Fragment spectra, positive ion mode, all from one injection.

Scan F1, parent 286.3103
55.055 [19] "C4H7+"
56.050 [43] "C3H6N+"
57.034 [5] "C3H5O+"
57.070 [53] "C4H9+"
58.066 [6] "C3H8N+"
60.045 [66] "C2H6NO+"
67.054 [30] "C5H7+"
69.070 [57] "C5H9+"
70.065 [7] "C4H8N+"
71.049 [7] "C4H7O+"
71.086 [34] "C5H11+"
72.044 [6]
79.054 [7]
81.070 [37] "C6H9+"
83.049 [6]
83.085 [36] "C6H11+"
85.065 [7] "C5H9O+"
85.101 [14] "C6H13+"
86.060 [24]
93.070 [14]
95.086 [46] "C7H11+ (C11H29NO lost)"
97.101 [25] "C7H13+ (C11H27NO lost)"
99.080 [5] "C6H11O+ (C12H29N lost)"
107.085 [8]
109.101 [37] "C8H13+ (C10H27NO lost)"
111.117 [8] "C8H15+ (C10H25NO lost)"
121.101 [19]
123.117 [16] "C9H15+ (C9H25NO lost)"
135.117 [12]
137.132 [5] "C10H17+ (C8H23NO lost)"
240.269 [29] "C16H34N+ (C2H6O lost)"
242.248 [14] "C15H32NO+ (C3H8 lost)"
250.253 [9]
256.263 [100] "C16H34NO+ (C2H6 lost)"
268.263 [69]
268.300 [15] "C18H38N+ (H2O lost)"
What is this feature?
Best ion formula, uncertain: C18H40NO+. Elutes at 4.2 min.

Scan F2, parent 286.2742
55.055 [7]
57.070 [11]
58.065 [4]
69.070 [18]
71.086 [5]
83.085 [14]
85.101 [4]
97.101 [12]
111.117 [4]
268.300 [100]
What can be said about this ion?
Composition C17H36NO2+; not identified further. Much of the strong signal is not assigned to this ion. Elutes at 4.7 min.

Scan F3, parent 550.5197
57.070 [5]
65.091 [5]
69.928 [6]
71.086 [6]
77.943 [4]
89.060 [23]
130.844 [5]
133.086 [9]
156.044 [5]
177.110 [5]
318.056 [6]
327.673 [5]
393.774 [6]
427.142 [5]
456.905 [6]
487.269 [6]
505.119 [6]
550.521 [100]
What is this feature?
Small ions: 133.086 C6H13O3+, 89.060 C4H9O2+, 71.086 C5H11+. Possible markers: 133.086 (polyethylene glycol unit), 89.060 (polyethylene glycol unit). Elutes at 8.2 min.

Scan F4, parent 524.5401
71.086 [100] "C5H11+"
78.006 [40]
83.086 [84] "C6H11+"
85.101 [44] "C6H13+"
89.060 [60]
95.085 [44] "C7H11+"
109.101 [86] "C8H13+"
217.043 [41]
312.762 [56]
418.345 [45]
514.617 [58]
Identity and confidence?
Ion C34H70NO2+, likely [M+NH4]+ of C34H66O2; structure open. Elutes at 8.5 min.
Possible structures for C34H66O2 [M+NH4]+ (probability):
1-O-hexadecyl (9Z)-octadecenoate, CCCCCCCCC=CCCCCCCCC(=O)OCCCCCCCCCCCCCCCC: 35%
Oleyl palmitate, CCCCCCCCC=CCCCCCCCCOC(=O)CCCCCCCCCCCCCCC: 4%
other: 61%

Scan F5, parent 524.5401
57.070 [56] "C4H9+"
66.982 [44]
71.086 [66] "C5H11+"
72.930 [39]
74.109 [41]
77.985 [44]
81.070 [96] "C6H9+"
83.085 [87] "C6H11+"
85.101 [59] "C6H13+"
89.060 [100]
95.086 [80] "C7H11+"
97.101 [65] "C7H13+"
109.101 [64] "C8H13+"
111.041 [42]
123.117 [50] "C9H15+"
129.031 [46]
132.099 [42]
172.156 [52]
246.197 [46]
305.072 [49]
364.251 [65]
521.778 [47]
Identity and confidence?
Composition C34H70NO2+; not identified further. A better scan would help confirm this. Elutes at 9.0 min.

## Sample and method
Species named by the depositors: Bacteroidetes
MS platform: Q Exactive
Preparation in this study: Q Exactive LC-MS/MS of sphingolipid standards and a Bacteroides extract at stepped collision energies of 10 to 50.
Run details: method: MS/MS collision energy 20; genotype: wild type
Study: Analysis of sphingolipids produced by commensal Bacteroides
Tags: sphingolipids, bacteria, Bacteroides, microbiome, ceramides
Repository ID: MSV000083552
